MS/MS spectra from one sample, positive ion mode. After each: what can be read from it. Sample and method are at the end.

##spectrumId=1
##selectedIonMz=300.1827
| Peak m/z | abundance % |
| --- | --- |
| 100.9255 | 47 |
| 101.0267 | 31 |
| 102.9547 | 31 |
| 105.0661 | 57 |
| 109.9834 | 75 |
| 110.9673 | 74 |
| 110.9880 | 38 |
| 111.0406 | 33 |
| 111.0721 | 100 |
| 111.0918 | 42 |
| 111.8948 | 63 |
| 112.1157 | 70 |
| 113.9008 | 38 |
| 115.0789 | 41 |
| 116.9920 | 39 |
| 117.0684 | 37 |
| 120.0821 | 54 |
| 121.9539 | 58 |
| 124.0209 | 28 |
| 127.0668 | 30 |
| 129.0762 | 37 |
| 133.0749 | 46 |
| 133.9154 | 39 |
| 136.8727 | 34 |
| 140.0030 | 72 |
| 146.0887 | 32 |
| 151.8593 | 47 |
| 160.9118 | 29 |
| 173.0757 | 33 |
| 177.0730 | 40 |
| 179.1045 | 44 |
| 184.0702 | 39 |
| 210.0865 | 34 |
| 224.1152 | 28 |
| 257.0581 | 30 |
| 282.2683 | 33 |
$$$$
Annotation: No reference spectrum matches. No confident formula. Fragments with one fitting formula: 111.0918 C6H11N2+. Elutes at 2.8 min.

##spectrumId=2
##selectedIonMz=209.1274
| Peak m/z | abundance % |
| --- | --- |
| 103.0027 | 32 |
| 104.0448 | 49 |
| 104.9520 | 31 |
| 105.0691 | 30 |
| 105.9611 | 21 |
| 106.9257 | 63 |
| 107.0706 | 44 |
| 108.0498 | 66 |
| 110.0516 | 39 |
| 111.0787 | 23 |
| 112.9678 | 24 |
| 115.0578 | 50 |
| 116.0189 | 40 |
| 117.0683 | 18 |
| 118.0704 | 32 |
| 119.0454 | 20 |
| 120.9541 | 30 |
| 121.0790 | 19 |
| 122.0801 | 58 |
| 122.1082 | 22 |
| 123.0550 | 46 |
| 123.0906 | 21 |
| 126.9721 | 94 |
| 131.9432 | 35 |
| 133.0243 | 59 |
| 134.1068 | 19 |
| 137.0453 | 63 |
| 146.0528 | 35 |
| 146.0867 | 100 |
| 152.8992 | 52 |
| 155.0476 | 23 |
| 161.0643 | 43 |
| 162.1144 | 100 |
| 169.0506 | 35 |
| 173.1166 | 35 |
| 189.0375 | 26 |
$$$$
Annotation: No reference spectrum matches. No confident formula. Fragments with one fitting formula: 123.0550 C6H7N2O+. Elutes at 2.9 min.

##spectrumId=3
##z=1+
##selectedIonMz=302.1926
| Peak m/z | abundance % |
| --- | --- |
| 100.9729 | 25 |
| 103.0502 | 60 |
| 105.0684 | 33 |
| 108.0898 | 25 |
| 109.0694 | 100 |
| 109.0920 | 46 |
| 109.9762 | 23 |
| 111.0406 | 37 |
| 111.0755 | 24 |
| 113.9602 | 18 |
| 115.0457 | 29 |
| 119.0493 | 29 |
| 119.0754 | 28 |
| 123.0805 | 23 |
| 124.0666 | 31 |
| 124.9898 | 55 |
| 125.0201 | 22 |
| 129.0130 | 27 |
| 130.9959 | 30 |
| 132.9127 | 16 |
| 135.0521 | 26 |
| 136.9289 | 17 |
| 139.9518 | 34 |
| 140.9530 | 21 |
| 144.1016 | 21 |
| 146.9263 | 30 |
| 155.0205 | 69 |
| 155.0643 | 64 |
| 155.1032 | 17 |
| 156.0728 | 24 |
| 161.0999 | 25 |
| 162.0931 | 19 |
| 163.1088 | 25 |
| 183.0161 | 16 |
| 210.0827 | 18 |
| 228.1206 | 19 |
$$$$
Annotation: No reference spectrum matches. No confident formula. Elutes at 3.2 min.

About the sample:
Listed for the study as a whole: rat, mouse
Mass spectrometer: 6530 QTOF/MS
Preparation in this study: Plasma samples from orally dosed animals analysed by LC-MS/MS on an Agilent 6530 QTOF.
Sample: material: plasma; time: 4 h
Data set: sildenafil oral dosing in vivo data at rat, mouse
Repository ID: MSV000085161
